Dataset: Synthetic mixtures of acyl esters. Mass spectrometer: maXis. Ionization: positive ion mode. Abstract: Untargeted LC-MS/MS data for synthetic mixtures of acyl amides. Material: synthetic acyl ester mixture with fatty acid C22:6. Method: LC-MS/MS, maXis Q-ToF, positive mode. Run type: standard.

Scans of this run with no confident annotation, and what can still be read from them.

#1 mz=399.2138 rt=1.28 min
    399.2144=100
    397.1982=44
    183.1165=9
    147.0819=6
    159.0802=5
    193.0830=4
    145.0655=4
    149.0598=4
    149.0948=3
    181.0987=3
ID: Tentative composition C22H32NaO5+.

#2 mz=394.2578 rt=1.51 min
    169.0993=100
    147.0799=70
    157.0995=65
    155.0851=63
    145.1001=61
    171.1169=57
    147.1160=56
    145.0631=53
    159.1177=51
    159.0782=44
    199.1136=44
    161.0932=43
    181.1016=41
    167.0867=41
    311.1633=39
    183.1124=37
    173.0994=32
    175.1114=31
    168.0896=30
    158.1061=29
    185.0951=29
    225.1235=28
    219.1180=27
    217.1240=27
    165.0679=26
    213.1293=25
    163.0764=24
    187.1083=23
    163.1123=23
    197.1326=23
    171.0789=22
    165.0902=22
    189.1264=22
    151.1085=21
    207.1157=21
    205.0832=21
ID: Tentative composition C22H36NO5+.

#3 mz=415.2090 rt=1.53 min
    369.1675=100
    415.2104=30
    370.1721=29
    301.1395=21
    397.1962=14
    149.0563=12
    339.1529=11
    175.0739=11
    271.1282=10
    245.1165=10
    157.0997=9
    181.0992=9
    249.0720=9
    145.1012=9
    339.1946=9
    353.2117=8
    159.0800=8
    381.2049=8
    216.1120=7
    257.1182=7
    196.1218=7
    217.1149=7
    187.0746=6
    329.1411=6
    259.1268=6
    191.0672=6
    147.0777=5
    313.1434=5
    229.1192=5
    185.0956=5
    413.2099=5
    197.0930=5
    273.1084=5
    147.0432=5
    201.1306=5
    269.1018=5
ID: Tentative composition C22H32NaO6+.

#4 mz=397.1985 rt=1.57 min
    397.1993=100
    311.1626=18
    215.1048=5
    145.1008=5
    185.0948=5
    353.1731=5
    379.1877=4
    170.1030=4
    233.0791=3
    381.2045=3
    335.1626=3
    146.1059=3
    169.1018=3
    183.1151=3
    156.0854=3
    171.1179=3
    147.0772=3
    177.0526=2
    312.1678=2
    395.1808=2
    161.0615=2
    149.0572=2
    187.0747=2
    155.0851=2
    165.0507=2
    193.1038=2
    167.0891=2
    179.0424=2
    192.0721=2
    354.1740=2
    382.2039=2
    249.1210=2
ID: Small ions: 170.1030 C6H12N5O+, 155.0851 C12H11+.

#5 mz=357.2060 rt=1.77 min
    145.0635=100 <C10H9O+>
    147.0808=43
    175.1112=37 <C12H15O+ loss of C10H14O3>
    155.0849=35 <C12H11+>
    157.1000=35
    145.1006=32
    169.1003=32 <C13H13+ loss of C9H16O4>
    159.0798=30 <C11H11O+ loss of C11H18O3>
    185.0941=26
    173.0952=26 <C12H13O+ loss of C10H16O3>
    167.0854=26 <C13H11+ loss of C9H18O4>
    171.0796=24 <C12H11O+ loss of C10H18O3>
    199.1110=20 <C14H15O+ loss of C8H14O3>
    146.0683=19
    195.1161=18 <C15H15+ loss of C7H14O4>
    181.0997=18 <C14H13+ loss of C8H16O4>
    187.1100=17 <C13H15O+ loss of C9H14O3>
    221.1315=16 <C17H17+ loss of C5H12O4>
    186.1018=16
    171.1160=16 <C13H15+ loss of C9H14O4>
    197.0959=15 <C14H13O+ loss of C8H16O3>
    197.1308=14 <C15H17+ loss of C7H12O4>
    185.1330=14
    179.0834=13
    157.0656=13
    183.0800=13 <C13H11O+ loss of C9H18O3>
    193.1012=12 <C15H13+ loss of C7H16O4>
    207.1168=12 <C16H15+ loss of C6H14O4>
    339.1971=12
    161.0938=11
    239.1412=11 <C17H19O+ loss of C5H10O3>
    155.0593=10
    183.1147=10
    165.0683=10 <C13H9+ loss of C9H20O4>
    223.1120=8
    149.0967=8
ID: C22H29O4+; most likely C22H28O4 as [M+H]+. No structure assigned. Confidence 0.85.
Possible structures for C22H28O4 [M+H]+ (probability): 46% vamorolone, CC1CC2C3CCC4=CC(=O)C=CC4(C)C3=CCC2(C)C1(O)C(=O)CO; 54% something else

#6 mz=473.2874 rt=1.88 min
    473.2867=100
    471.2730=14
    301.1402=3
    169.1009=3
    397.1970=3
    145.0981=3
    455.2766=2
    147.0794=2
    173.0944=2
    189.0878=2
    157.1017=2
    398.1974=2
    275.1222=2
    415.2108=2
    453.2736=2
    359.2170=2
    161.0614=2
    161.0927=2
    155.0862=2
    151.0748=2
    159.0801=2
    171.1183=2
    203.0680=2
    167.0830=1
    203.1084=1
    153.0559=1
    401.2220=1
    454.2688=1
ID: Tentative composition C26H42NaO6+.

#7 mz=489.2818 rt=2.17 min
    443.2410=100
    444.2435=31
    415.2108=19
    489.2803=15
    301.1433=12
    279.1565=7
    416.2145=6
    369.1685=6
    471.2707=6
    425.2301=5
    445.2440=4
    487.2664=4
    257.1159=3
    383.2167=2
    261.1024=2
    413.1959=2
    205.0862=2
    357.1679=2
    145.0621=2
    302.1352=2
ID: Tentative composition C26H42NaO7+. A better scan would help confirm this.

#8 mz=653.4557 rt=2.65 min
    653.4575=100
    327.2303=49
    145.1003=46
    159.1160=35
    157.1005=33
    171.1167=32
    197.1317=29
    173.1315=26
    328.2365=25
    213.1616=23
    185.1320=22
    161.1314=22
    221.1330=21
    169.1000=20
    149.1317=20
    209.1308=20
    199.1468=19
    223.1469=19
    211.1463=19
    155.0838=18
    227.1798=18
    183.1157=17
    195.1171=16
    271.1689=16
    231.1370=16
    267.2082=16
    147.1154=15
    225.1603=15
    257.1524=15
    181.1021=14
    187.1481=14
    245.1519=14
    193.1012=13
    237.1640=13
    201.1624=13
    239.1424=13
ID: Possibly a dimer of the ion at 327.2303. Small ions: 173.1315 C13H17+, 171.1167 C13H15+, 169.1000 C13H13+, 161.1314 C12H17+, 159.1160 C12H15+, 149.1317 C11H17+, 147.1154 C11H15+.

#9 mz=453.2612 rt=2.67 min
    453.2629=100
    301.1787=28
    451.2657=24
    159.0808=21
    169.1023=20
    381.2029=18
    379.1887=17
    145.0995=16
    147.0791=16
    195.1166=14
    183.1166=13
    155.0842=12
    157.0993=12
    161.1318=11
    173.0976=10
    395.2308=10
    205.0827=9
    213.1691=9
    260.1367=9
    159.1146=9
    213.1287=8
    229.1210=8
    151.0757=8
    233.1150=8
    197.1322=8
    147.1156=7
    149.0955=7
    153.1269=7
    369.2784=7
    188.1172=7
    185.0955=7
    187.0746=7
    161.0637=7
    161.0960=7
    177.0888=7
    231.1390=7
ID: Small ions: 161.1318 C12H17+, 155.0842 C12H11+, 153.1269 C10H17O+, 149.0955 C10H13O+, 147.1156 C11H15+.

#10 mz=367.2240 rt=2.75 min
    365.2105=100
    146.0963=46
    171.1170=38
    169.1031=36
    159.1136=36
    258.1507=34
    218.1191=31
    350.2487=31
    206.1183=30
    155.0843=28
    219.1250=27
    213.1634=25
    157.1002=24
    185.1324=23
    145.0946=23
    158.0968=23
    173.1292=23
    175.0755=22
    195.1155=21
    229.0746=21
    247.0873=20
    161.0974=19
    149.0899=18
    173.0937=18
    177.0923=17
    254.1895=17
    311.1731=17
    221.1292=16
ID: Tentative composition C22H32NaO3+.

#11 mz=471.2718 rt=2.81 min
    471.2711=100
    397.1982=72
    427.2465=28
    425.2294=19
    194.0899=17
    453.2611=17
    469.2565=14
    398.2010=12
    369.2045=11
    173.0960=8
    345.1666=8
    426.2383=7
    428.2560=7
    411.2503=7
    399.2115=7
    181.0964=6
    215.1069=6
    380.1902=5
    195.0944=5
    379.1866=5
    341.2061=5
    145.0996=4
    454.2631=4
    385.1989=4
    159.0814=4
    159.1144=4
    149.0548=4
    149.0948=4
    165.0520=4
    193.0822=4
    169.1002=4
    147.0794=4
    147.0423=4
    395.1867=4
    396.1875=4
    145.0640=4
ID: Precursor loses C2H6O to 425.2294. Small ions: 169.1002 C13H13+.

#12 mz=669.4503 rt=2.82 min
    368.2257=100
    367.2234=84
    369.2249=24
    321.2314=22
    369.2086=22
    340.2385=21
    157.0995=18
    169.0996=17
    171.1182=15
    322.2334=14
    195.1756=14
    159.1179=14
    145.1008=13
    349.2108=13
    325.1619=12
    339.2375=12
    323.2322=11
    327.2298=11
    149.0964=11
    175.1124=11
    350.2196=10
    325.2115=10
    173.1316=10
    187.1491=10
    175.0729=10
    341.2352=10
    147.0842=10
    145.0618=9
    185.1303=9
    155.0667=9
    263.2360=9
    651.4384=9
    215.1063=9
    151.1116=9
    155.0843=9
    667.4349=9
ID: Small ions: 173.1316 C13H17+, 169.0996 C13H13+, 155.0843 C12H11+, 151.1116 C10H15O+.

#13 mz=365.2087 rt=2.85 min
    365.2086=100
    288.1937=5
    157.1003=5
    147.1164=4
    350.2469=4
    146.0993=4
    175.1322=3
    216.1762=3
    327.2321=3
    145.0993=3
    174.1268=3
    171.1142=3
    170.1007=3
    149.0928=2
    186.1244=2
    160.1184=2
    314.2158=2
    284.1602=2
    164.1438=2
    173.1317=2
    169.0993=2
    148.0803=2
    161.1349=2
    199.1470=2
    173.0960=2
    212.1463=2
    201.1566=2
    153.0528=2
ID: Tentative composition C22H30NaO3+.

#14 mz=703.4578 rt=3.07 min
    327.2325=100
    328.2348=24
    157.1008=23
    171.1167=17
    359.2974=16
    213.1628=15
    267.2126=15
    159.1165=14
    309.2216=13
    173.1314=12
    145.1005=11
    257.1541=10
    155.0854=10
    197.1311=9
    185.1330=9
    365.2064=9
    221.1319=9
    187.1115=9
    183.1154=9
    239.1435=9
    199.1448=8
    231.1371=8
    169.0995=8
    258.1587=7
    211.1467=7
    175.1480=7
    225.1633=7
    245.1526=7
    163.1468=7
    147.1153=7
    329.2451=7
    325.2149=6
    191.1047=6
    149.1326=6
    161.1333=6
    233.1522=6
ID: Small ions: 173.1314 C13H17+, 171.1167 C13H15+, 163.1468 C12H19+, 159.1165 C12H15+, 155.0854 C12H11+.

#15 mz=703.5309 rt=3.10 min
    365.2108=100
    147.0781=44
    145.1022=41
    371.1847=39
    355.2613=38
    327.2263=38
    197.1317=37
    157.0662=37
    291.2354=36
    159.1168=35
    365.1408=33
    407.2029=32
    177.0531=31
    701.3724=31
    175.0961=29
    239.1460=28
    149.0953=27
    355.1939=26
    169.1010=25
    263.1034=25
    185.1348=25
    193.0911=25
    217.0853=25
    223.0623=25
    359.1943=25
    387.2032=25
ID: Small ions: 169.1010 C13H13+, 159.1168 C12H15+, 149.0953 C10H13O+.

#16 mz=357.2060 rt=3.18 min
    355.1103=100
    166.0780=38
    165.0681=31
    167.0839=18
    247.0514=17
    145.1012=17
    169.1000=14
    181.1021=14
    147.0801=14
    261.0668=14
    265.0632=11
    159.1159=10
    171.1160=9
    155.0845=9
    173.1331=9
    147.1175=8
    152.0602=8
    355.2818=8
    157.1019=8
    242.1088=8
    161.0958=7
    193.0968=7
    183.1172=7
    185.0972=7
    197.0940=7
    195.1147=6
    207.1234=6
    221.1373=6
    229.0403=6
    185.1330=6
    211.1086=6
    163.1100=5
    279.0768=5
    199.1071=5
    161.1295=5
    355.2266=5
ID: Tentative composition C22H29O4+. Much of the strong signal is not assigned to this ion.
